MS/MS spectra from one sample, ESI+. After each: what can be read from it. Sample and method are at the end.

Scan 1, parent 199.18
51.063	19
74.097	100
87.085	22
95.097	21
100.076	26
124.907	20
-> Fragments with one fitting formula: 100.076 C5H10NO+, 74.097 C4H12N+. Retention 0.3 min.

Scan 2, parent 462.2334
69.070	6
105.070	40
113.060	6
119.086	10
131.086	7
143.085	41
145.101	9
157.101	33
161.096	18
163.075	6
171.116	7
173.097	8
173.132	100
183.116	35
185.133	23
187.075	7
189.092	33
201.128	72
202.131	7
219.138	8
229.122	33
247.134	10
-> Fragments with one fitting formula: 173.132 C13H17+, 157.101 C12H13+, 145.101 C11H13+, 131.086 C10H11+, 119.086 C9H11+, 113.060 C6H9O2+, 105.070 C8H9+, 69.070 C5H9+. Retention 1.1 min.

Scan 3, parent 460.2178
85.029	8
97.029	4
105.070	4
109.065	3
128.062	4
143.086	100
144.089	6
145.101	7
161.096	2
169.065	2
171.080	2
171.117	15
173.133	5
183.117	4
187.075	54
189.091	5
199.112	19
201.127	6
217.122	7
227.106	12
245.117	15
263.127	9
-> Fragments with one fitting formula: 173.133 C13H17+, 171.117 C13H15+, 145.101 C11H13+, 143.086 C11H11+, 85.029 C4H5O2+. Retention 1.1 min.

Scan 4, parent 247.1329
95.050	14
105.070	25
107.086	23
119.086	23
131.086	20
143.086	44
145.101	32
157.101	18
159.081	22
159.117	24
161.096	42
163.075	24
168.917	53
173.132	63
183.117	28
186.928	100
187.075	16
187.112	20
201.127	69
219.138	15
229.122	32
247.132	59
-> Fragments with one fitting formula: 173.132 C13H17+, 159.117 C12H15+, 145.101 C11H13+, 143.086 C11H11+, 131.086 C10H11+, 119.086 C9H11+, 107.086 C8H11+, 105.070 C8H9+, 95.050 C6H7O+. Retention 1.2 min.

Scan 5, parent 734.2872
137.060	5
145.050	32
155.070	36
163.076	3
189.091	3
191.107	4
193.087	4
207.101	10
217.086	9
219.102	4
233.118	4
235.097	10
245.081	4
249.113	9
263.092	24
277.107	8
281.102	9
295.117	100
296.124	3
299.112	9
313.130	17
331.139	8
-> Fragments with one fitting formula: 155.070 C8H11O3+, 145.050 C6H9O4+. Retention 1.5 min.

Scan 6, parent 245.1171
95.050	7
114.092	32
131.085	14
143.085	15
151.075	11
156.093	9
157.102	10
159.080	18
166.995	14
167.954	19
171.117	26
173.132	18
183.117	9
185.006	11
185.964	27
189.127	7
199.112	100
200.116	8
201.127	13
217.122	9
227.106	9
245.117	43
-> Fragments with one fitting formula: 173.132 C13H17+, 171.117 C13H15+, 159.080 C11H11O+, 157.102 C12H13+, 131.085 C10H11+, 114.092 C6H12NO+, 95.050 C6H7O+. Retention 1.6 min.

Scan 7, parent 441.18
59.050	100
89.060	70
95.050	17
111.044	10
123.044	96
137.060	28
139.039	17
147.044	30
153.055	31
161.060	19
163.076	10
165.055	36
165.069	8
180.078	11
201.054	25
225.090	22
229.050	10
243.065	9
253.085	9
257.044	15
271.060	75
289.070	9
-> Fragments with one fitting formula: 153.055 C8H9O3+, 139.039 C7H7O3+, 123.044 C7H7O2+, 111.044 C6H7O2+, 95.050 C6H7O+, 89.060 C4H9O2+. Often a marker: 89.060 (polyethylene glycol unit); isomers are possible. Retention 1.6 min.

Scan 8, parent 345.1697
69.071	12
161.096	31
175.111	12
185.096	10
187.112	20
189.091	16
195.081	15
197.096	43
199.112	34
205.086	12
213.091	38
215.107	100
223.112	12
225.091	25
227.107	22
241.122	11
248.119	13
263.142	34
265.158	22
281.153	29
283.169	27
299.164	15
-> Fragments with one fitting formula: 161.096 C11H13O+, 69.071 C5H9+. Retention 1.7 min.

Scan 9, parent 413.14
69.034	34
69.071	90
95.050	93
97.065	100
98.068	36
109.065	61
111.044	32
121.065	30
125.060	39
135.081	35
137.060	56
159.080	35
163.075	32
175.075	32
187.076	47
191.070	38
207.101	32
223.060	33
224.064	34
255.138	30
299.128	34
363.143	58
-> Fragments with one fitting formula: 159.080 C11H11O+, 135.081 C9H11O+, 125.060 C7H9O2+, 121.065 C8H9O+, 111.044 C6H7O2+, 109.065 C7H9O+, 97.065 C6H9O+, 95.050 C6H7O+, 69.071 C5H9+. Retention 1.7 min.

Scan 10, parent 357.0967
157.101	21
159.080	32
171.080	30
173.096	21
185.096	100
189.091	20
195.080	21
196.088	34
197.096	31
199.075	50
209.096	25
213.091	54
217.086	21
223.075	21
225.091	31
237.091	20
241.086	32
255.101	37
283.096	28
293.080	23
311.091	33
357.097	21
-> Fragments with one fitting formula: 173.096 C12H13O+, 157.101 C12H13+. Retention 1.7 min.

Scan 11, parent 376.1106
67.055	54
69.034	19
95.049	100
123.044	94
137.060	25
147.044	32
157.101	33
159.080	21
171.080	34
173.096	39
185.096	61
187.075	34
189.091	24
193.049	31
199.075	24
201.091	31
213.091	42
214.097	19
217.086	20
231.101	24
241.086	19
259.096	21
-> Likely formula C19H18O8 ([M+H]+, ion C19H19O8+). What was isolated is the M+1 isotope of that ion. Retention 1.7 min.

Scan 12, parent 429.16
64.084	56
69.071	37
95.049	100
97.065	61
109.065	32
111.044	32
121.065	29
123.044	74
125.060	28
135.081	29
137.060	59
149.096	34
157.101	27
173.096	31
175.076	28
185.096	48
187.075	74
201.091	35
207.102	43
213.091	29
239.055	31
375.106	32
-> Fragments with one fitting formula: 157.101 C12H13+, 149.096 C10H13O+, 137.060 C8H9O2+, 135.081 C9H11O+, 125.060 C7H9O2+, 123.044 C7H7O2+, 121.065 C8H9O+, 111.044 C6H7O2+, 109.065 C7H9O+, 97.065 C6H9O+, 95.049 C6H7O+. Retention 1.7 min.

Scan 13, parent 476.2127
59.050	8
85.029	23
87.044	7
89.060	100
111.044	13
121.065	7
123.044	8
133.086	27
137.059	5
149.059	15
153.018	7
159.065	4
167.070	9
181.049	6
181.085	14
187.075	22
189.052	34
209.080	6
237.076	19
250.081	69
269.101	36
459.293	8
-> Fragments with one fitting formula: 123.044 C7H7O2+, 121.065 C8H9O+, 111.044 C6H7O2+, 89.060 C4H9O2+, 87.044 C4H7O2+, 85.029 C4H5O2+. Often a marker: 89.060 (polyethylene glycol unit); isomers are possible. Retention 1.8 min.

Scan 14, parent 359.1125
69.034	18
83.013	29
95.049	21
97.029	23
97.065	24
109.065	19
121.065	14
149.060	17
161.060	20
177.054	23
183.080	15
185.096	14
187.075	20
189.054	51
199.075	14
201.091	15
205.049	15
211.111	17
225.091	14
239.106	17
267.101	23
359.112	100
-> Fragments with one fitting formula: 121.065 C8H9O+, 109.065 C7H9O+, 97.065 C6H9O+, 97.029 C5H5O2+, 95.049 C6H7O+, 83.013 C4H3O2+, 69.034 C4H5O+. Retention 1.8 min.

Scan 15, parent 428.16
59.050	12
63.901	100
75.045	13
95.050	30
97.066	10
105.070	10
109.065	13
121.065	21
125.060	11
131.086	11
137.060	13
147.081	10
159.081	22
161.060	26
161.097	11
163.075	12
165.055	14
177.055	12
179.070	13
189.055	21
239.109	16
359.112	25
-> Fragments with one fitting formula: 131.086 C10H11+, 125.060 C7H9O2+, 121.065 C8H9O+, 109.065 C7H9O+, 105.070 C8H9+, 95.050 C6H7O+. Retention 1.9 min.

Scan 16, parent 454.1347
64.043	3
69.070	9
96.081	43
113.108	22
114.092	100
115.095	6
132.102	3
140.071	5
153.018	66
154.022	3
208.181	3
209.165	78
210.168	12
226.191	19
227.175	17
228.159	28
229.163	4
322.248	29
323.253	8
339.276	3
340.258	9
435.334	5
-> Fragments with one fitting formula: 140.071 C7H10NO2+, 114.092 C6H12NO+, 113.108 C6H13N2+, 96.081 C6H10N+, 69.070 C5H9+. Retention 1.9 min.

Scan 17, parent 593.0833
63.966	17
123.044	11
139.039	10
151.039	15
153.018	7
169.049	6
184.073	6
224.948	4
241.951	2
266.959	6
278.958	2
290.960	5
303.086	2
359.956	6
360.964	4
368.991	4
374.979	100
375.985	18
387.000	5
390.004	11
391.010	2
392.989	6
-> Likely inorganic or metal-containing ion. Retention 1.9 min.

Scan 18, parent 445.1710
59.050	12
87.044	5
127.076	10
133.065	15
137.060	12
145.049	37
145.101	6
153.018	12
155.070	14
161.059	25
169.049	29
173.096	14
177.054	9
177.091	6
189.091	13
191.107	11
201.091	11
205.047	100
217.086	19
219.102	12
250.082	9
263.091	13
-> Fragments with one fitting formula: 155.070 C8H11O3+, 145.101 C11H13+, 127.076 C7H11O2+. Retention 2.0 min.

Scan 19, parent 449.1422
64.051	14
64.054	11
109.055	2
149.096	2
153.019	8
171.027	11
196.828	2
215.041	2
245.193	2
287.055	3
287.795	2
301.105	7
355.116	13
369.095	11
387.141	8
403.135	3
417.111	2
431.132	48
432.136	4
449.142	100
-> Unknown. Retention 2.0 min.

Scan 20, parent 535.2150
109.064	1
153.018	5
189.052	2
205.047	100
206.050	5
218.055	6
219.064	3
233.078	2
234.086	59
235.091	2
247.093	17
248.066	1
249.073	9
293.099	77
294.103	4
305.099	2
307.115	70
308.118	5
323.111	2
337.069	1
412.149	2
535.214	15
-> No annotation. Retention 2.2 min.

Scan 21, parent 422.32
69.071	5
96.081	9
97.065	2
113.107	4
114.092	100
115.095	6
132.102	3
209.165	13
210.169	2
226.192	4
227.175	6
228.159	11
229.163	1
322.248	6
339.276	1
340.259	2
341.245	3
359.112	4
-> Fragments with one fitting formula: 114.092 C6H12NO+, 96.081 C6H10N+. Retention 2.5 min.

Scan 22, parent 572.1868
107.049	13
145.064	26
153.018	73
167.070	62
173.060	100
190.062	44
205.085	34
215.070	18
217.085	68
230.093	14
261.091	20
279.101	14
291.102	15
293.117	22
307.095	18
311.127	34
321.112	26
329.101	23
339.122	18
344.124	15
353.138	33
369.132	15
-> Fragments with one fitting formula: 145.064 C10H9O+, 107.049 C7H7O+. Retention 2.6 min.

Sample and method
Organism or sample type: Euphorbiaceae
Mass spectrometer: Q-Exactive Plus
Preparation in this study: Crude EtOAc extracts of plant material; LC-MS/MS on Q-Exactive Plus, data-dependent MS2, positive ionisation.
Setting: New Caledonia
Material: plant crude extract
Extract: ethyl acetate
Method: Q-Exactive Plus, ddMS2, positive mode
Title: New Caledonian Euphorbiaceae part2
